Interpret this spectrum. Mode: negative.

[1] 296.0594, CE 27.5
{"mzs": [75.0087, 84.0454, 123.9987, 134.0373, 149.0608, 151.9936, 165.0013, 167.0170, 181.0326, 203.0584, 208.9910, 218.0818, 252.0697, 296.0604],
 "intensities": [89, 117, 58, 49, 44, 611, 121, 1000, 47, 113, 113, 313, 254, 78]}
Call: Precursor loses CO2 to 252.0697, C5H7NO3 to 167.0170. By mass alone: 84.0454 C4H6NO-, 75.0087 C2H3O3-.

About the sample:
Species named by the depositors: Bassia scoparia
Mass spectrometer: Q Exactive
Project: Reference metabolome of Bassia scoparia, several tissues, redundant spectra removed
